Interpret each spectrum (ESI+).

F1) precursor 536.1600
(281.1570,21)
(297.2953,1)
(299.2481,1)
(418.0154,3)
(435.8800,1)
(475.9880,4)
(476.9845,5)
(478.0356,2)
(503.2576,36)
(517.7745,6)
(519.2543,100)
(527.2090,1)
Likely siloxane background ion. This scan alone may not settle the call. RT = 87.9 min

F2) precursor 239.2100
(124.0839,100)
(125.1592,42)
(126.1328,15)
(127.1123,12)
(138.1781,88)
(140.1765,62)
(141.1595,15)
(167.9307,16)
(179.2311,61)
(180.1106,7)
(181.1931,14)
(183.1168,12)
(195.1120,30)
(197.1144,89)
Ion formula C14H27N2O+; adduct and structure open. This scan alone may not settle the call. Much of the strong signal is not assigned to this ion. RT = 88.0 min

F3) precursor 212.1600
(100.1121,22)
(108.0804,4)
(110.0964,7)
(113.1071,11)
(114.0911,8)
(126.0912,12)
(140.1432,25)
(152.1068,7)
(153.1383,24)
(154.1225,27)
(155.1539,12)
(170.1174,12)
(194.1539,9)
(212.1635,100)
No confident formula. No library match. RT = 88.0 min

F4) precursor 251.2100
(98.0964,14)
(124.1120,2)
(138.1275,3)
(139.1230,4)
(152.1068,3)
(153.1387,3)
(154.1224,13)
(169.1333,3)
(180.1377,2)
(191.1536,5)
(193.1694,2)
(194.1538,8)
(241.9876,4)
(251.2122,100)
Fragments with one fitting formula: 139.1230 C8H15N2+, 138.1275 C9H16N+, 98.0964 C6H12N+. Ranked ion formulas (unconfirmed): C15H27N2O+ 0.78. The first would be C15H26N2O as [M+H]+. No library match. RT = 88.2 min

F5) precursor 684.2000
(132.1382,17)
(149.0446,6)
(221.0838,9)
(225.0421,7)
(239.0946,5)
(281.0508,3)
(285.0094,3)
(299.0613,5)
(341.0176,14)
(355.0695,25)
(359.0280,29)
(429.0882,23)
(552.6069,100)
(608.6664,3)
Likely siloxane background ion. RT = 87.6 min

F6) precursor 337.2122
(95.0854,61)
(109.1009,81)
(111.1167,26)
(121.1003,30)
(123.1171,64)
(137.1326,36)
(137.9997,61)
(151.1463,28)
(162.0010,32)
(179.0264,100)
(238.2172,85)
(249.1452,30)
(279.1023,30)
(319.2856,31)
Fragments with one fitting formula: 123.1171 C9H15+, 109.1009 C8H13+, 95.0854 C7H11+. No confident formula. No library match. RT = 87.1 min

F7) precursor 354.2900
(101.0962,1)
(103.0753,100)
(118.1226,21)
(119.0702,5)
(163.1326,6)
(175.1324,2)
Fragments with one fitting formula: 119.0702 C5H11O3+, 118.1226 C6H16NO+. No confident formula. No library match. RT = 87.5 min

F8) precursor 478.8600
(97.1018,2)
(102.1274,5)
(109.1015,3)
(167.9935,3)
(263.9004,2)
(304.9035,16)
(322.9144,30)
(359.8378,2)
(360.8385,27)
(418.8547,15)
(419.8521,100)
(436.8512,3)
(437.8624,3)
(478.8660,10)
Likely inorganic or metal-containing ion. RT = 87.3 min

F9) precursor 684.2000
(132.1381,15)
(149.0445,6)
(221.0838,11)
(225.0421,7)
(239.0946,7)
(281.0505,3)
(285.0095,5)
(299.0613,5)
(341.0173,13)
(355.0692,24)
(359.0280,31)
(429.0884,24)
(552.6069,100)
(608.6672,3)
Likely siloxane background ion. RT = 88.6 min

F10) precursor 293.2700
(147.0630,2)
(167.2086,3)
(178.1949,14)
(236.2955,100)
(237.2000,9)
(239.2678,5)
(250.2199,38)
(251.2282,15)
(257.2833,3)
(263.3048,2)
Ion formula C17H33N4+; adduct and structure open. This scan alone may not settle the call. Much of the strong signal is not assigned to this ion. RT = 87.9 min

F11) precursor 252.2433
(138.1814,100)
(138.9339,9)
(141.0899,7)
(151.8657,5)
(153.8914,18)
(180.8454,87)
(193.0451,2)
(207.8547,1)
Ion formula C15H30N3+; adduct and structure open. This scan alone may not settle the call. Much of the strong signal is not assigned to this ion. RT = 87.1 min

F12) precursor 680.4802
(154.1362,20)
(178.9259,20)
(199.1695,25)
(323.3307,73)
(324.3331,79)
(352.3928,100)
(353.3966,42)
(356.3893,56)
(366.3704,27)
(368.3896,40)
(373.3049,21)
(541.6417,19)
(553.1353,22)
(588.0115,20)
Best ion formula, uncertain: C42H67NO4P+. Another ion of the same compound would help confirm this. RT = 87.4 min

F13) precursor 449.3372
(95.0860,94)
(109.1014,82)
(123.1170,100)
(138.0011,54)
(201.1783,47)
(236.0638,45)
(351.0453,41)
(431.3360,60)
Best ion formula, uncertain: C26H45N2O4+. This scan alone may not settle the call. RT = 87.3 min

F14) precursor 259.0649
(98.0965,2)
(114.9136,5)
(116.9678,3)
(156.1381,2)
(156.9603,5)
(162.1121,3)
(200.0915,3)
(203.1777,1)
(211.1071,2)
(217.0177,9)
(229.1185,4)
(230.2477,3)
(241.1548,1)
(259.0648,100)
Mass differences fit C3H6 to 217.0177. No confident formula. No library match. RT = 87.1 min

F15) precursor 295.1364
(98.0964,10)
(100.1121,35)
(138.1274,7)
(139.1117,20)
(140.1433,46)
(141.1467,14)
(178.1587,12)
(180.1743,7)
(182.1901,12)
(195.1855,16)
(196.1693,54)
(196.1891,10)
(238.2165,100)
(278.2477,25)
Fragments with one fitting formula: 100.1121 C6H14N+, 98.0964 C6H12N+. No confident formula. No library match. RT = 87.5 min

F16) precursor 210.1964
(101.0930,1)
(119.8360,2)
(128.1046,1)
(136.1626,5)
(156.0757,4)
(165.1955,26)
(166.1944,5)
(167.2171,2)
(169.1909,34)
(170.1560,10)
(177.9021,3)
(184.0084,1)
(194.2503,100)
Ion formula C12H24N3+; adduct and structure open. This scan alone may not settle the call. Much of the strong signal is not assigned to this ion. RT = 88.0 min

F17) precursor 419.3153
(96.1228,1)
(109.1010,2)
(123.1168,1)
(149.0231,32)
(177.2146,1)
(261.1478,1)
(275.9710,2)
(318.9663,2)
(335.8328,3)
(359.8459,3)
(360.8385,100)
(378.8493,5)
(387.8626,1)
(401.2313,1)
Ion C26H43O4+, likely [M+H]+ of C26H42O4; structure open. Much of the strong signal is not assigned to this ion. RT = 87.4 min

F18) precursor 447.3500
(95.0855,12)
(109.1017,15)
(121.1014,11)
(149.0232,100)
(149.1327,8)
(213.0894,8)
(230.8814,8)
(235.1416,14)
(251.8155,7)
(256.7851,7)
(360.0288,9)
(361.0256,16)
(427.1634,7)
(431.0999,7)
Fragments with one fitting formula: 121.1014 C9H13+, 109.1017 C8H13+, 95.0855 C7H11+. Ranked ion formulas (unconfirmed): C25H51O4S+ 0.10. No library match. RT = 88.4 min

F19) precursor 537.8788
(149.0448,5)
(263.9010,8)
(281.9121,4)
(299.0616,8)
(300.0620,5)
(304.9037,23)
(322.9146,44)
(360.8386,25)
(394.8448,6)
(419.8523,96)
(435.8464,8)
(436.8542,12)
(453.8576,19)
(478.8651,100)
Likely inorganic or metal-containing ion. RT = 88.4 min

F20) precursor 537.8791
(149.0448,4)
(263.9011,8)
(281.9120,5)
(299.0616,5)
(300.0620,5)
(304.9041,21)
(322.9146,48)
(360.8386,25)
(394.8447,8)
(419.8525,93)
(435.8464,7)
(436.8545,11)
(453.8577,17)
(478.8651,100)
Likely inorganic or metal-containing ion. RT = 87.4 min

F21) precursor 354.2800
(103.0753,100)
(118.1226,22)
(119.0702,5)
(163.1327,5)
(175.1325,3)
Fragments with one fitting formula: 163.1327 C8H19O3+, 119.0702 C5H11O3+, 118.1226 C6H16NO+. No confident formula. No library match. RT = 88.5 min

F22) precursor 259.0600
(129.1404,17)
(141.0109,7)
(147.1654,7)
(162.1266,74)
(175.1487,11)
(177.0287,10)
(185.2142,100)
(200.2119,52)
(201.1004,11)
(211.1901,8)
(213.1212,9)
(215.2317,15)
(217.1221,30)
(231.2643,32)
Best ion formula, uncertain: C14H11O5+. This scan alone may not settle the call. Much of the strong signal is not assigned to this ion. RT = 88.2 min

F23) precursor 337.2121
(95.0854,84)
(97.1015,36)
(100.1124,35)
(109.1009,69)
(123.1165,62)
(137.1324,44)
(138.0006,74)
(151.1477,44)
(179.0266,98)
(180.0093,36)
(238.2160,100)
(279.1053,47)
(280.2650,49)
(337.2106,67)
Fragments with one fitting formula: 123.1165 C9H15+, 109.1009 C8H13+, 95.0854 C7H11+. No confident formula. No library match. RT = 88.2 min

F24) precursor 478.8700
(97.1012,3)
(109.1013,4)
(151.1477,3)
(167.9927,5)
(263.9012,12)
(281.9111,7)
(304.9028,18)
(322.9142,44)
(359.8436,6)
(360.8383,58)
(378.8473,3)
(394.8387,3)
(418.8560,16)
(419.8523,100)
Likely inorganic or metal-containing ion. RT = 88.5 min

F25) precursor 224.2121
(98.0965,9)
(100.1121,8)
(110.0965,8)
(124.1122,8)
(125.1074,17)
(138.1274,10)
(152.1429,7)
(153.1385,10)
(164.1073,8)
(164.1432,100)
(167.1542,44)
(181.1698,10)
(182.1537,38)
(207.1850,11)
Mass differences fit NH3 to 207.1850. Main product ions: 207.1850 C13H23N2+, 181.1698 C11H21N2+, 167.1542 C10H19N2+, 164.1432 C11H18N+, 153.1385 C9H17N2+, 125.1074 C7H13N2+. Ion C13H26N3+, likely [M+H]+ of C13H25N3; structure open. RT = 88.8 min.
Structure candidates for C13H25N3 [M+H]+, most likely first: CC(C)C1N2CC3(C)CN1CC(C)(C2)C3N (0.11); other (0.89)

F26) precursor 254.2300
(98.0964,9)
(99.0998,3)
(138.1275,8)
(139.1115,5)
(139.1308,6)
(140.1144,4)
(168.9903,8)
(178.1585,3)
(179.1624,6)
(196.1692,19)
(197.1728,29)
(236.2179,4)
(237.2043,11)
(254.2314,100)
Mass differences fit NH3 to 237.2043. Best ion formula, uncertain: C15H29N2O+. What was isolated is the M+1 isotope of that ion. RT = 88.5 min

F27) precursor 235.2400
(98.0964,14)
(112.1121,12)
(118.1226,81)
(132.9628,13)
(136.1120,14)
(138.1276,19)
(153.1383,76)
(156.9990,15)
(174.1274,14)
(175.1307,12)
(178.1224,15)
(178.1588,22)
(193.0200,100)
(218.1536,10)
The ion at 118.1226 would be the monomer if this is a proton-bound dimer. No confident formula. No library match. RT = 88.2 min

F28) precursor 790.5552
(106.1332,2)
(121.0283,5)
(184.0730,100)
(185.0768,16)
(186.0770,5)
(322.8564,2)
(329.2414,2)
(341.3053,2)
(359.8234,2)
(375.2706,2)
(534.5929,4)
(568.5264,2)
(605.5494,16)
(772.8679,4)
Fragment formulas: 605.5494 C39H73O4+, 184.0730 C5H15NO4P+, 121.0283 C7H5O2+. Ion C42H81NO10P+, likely [M+H]+ of C42H80NO10P; structure open. Likely class: Glycerophospholipids. RT = 87.5 min

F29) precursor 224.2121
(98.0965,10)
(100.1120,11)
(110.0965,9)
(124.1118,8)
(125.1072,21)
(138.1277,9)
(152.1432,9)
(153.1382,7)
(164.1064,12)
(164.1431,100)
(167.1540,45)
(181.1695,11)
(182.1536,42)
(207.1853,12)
Mass differences fit NH3 to 207.1853. Ion C13H26N3+, likely [M+H]+ of C13H25N3; structure open. RT = 87.8 min.
Structure candidates for C13H25N3 [M+H]+, most likely first: CC(C)C1N2CC3(C)CN1CC(C)(C2)C3N (0.11); other (0.89)

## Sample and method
Organism or sample type: Homo sapiens
Mass spectrometer: LTQ Orbitrap Velos
Treatment: mock infection
Method: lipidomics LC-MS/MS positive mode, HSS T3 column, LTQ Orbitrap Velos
Material: primary human airway epithelial cells
Time: 24 h
Dataset: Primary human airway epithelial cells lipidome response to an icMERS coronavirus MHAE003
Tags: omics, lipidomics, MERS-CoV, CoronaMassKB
